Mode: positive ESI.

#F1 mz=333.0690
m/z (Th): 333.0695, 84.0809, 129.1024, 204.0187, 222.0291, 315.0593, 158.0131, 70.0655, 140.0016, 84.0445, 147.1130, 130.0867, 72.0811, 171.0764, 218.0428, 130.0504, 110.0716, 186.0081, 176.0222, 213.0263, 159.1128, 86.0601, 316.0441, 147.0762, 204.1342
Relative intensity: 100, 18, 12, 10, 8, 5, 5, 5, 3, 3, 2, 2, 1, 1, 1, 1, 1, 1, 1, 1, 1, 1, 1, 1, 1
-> Formula candidates: C13H14N2NaO7+ 0.59; C10H18KN2O8+ 0.40. Top candidate: [M+Na]+ of C13H14N2O7. Under C13H14N2NaO7+: assigned ions: 316.0441 C13H11NNaO7+, 315.0593 C13H12N2NaO6+, 218.0428 C9H9NNaO4+, 171.0764 C7H11N2O3+, 147.0762 C5H11N2O3+, 130.0504 C5H8NO3+, 86.0601 C4H8NO+, 84.0809 C5H10N+, 84.0445 C4H6NO+, 72.0811 C4H10N+, 70.0655 C4H8N+. Precursor loses H2O to 315.0593. Elutes at 1.1 min.

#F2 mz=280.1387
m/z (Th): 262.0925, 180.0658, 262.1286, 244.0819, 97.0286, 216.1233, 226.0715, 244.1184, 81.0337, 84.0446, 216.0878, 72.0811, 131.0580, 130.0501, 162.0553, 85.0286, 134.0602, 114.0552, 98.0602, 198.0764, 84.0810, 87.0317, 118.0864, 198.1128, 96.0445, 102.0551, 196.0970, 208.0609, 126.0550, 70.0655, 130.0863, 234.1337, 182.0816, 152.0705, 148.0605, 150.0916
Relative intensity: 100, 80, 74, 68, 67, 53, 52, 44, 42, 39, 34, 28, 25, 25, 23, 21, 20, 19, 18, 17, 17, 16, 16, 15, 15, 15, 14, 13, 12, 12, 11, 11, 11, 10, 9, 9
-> Ion C11H22NO7+, likely [M+H]+ of C11H21NO7; structure open. Estimated probability 0.95. Elutes at 1.2 min.
Peak assignments: 70.0655 = C4H8N+ | 72.0811 = C4H10N+ | 81.0337 = C5H5O+ | 84.0446 = C4H6NO+ | 84.0810 = C5H10N+ | 85.0286 = C4H5O2+ | 96.0445 = C5H6NO+ | 97.0286 = C5H5O2+ | 98.0602 = C5H8NO+ | 102.0551 = C4H8NO2+ | 114.0552 = C5H8NO2+ | 118.0864 = C5H12NO2+ | 126.0550 = C6H8NO2+ | 130.0501 = C5H8NO3+ | 130.0863 = C6H12NO2+ | 134.0602 = C8H8NO+ | 148.0605 = C5H10NO4+ | 150.0916 = C9H12NO+ | 152.0705 = C8H10NO2+ | 162.0553 = C9H8NO2+ | 180.0658 = C9H10NO3+ | 182.0816 = C9H12NO3+ (C2H10O4 lost) | 196.0970 = C10H14NO3+ (CH8O4 lost) | 198.0764 = C9H12NO4+ (C2H10O3 lost) | 198.1128 = C10H16NO3+ (CH6O4 lost) | 216.0878 = C9H14NO5+ (C2H8O2 lost) | 216.1233 = C10H18NO4+ (CH2O2 + H2O lost) | 234.1337 = C10H20NO5+ (CH2O2 lost) | 244.1184 = C11H18NO5+ (2 H2O lost) | 262.1286 = C11H20NO6+ (H2O lost)

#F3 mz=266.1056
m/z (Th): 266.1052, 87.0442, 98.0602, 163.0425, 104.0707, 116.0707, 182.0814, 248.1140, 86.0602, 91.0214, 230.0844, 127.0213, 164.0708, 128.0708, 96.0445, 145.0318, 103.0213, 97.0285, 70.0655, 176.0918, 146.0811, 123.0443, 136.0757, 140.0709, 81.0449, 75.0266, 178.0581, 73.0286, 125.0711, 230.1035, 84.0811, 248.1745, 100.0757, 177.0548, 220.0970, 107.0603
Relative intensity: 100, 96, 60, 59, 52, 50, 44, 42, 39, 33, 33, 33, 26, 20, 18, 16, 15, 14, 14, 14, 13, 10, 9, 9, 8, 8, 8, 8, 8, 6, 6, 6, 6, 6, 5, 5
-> Ion C10H20NO5S+, likely [M+H]+ of C10H19NO5S; structure open. Estimated probability 0.87. Elutes at 1.2 min.
Peak assignments: 70.0655 = C4H8N+ | 73.0286 = C3H5O2+ | 75.0266 = C3H7S+ | 84.0811 = C5H10N+ | 86.0602 = C4H8NO+ | 87.0442 = C4H7O2+ | 91.0214 = C3H7OS+ | 96.0445 = C5H6NO+ | 97.0285 = C5H5O2+ | 98.0602 = C5H8NO+ | 100.0757 = C5H10NO+ | 103.0213 = C4H7OS+ | 104.0707 = C4H10NO2+ | 116.0707 = C5H10NO2+ | 123.0443 = C7H7O2+ | 127.0213 = C6H7OS+ | 128.0708 = C6H10NO2+ | 136.0757 = C8H10NO+ | 140.0709 = C7H10NO2+ | 145.0318 = C6H9O2S+ | 146.0811 = C6H12NO3+ | 163.0425 = C6H11O3S+ | 164.0708 = C9H10NO2+ | 176.0918 = C7H14NO4+ (C3H6OS lost) | 182.0814 = C9H12NO3+ (CH8O2S lost) | 230.0844 = C10H16NO3S+ (2 H2O lost) | 230.1035 = C10H16NO5+ (H4S lost) | 266.1052 = C10H20NO5S+ precursor

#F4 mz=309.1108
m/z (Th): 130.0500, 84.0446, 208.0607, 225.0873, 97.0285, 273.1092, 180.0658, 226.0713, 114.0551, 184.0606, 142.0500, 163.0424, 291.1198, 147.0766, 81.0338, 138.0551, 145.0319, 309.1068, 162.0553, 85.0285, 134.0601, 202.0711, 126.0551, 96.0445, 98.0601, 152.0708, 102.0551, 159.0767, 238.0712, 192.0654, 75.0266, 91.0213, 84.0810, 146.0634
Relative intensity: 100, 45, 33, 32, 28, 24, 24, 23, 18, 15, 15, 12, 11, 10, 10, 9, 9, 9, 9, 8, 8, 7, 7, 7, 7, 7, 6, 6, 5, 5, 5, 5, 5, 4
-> Best ion formula, uncertain: C11H21N2O6S+. Estimated probability 0.62. Elutes at 1.4 min.
Chance of each structure for C11H20N2O6S [M+H]+: CSCC(O)C(O)C(=O)CNC(CCC(N)=O)C(=O)O (in silico) 12% | none of these 88%
Peak assignments: 75.0266 = C3H7S+ | 81.0338 = C5H5O+ | 84.0446 = C4H6NO+ | 84.0810 = C5H10N+ | 85.0285 = C4H5O2+ | 91.0213 = C3H7OS+ | 96.0445 = C5H6NO+ | 97.0285 = C5H5O2+ | 98.0601 = C5H8NO+ | 102.0551 = C4H8NO2+ | 114.0551 = C5H8NO2+ | 126.0551 = C6H8NO2+ | 130.0500 = C5H8NO3+ | 134.0601 = C8H8NO+ | 138.0551 = C7H8NO2+ | 142.0500 = C6H8NO3+ | 145.0319 = C6H9O2S+ | 146.0634 = C6H12NOS+ | 147.0766 = C5H11N2O3+ | 152.0708 = C8H10NO2+ | 159.0767 = C6H11N2O3+ | 162.0553 = C9H8NO2+ | 163.0424 = C6H11O3S+ | 180.0658 = C9H10NO3+ | 184.0606 = C8H10NO4+ | 192.0654 = C10H10NO3+ | 202.0711 = C8H12NO5+ | 208.0607 = C10H10NO4+ | 225.0873 = C10H13N2O4+ (CH8O2S lost) | 226.0713 = C10H12NO5+ (CH9NOS lost) | 273.1092 = C11H17N2O6+ (H4S lost)

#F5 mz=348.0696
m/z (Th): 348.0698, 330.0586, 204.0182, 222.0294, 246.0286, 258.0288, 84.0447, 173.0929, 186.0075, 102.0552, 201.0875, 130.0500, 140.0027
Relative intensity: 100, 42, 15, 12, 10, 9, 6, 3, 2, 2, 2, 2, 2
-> Likely Pancratistatin, O=C1NC2C(O)C(O)C(O)C(O)C2c2cc3c(c(O)c21)OCO3 (C14H15NO8, [M+Na]+). Estimated probability 0.71. Elutes at 1.4 min.
Chance of each structure for C14H15NO8 [M+Na]+: Pancratistatin, O=C1NC2C(O)C(O)C(O)C(O)C2c2cc3c(c(O)c21)OCO3 71% | none of these 29%
Peak assignments: 84.0447 = C4H6NO+ | 102.0552 = C4H8NO2+ | 130.0500 = C5H8NO3+ | 330.0586 = C14H13NNaO7+ (H2O lost) | 348.0698 = C14H15NNaO8+ precursor

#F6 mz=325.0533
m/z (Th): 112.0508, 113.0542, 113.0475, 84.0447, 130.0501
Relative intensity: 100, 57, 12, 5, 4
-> Best ion formula, uncertain: C9H14N3O8S+. What was isolated is the M+1 isotope of that ion. Estimated probability 0.59. Elutes at 2.1 min.

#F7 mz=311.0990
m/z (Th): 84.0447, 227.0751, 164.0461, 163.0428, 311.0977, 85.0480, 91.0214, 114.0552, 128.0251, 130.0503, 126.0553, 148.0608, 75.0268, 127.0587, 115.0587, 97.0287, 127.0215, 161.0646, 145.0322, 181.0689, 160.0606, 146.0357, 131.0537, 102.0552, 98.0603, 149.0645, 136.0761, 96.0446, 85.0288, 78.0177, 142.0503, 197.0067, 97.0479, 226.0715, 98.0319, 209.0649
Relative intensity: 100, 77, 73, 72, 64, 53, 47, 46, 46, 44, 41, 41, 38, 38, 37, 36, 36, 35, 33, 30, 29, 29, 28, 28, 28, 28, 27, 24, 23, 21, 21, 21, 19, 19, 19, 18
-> Best ion formula, uncertain: C12H15N4O6+. Estimated probability 0.55. Elutes at 2.1 min.
Peak assignments: 78.0177 = CH4NO3+ | 84.0447 = C4H6NO+ | 85.0288 = C4H5O2+ | 96.0446 = C5H6NO+ | 97.0287 = C5H5O2+ | 98.0603 = C5H8NO+ | 102.0552 = C4H8NO2+ | 114.0552 = C5H8NO2+ | 126.0553 = C6H8NO2+ | 130.0503 = C5H8NO3+ | 136.0761 = C8H10NO+ | 142.0503 = C6H8NO3+ | 146.0357 = C7H4N3O+ | 148.0608 = C5H10NO4+ | 160.0606 = C6H10NO4+ | 164.0461 = C7H6N3O2+ | 226.0715 = C10H12NO5+ (C2H3N3O lost) | 311.0977 = C12H15N4O6+ precursor

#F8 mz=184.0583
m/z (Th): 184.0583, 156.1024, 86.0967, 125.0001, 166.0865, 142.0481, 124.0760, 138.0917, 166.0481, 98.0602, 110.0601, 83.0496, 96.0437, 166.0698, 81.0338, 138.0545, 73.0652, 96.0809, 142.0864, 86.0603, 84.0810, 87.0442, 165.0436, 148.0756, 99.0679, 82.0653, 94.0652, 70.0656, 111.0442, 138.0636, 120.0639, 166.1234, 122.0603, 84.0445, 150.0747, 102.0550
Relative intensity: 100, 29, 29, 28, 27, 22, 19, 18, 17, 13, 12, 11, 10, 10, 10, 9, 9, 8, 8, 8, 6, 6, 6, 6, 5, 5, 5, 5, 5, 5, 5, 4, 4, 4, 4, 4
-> Ion formula C6H11NNaO4+; adduct and structure open. This scan alone may not settle the call. Elutes at 2.2 min.

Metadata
Organism or sample type: Solanum lycopersicum
Mass spectrometer: Q Exactive
Preparation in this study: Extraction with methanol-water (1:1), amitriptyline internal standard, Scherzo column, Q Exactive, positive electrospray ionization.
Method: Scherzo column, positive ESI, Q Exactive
Material: Skin
Extract: methanol-water (1:1)
Dataset: Tomato Endophyte Positive Mode
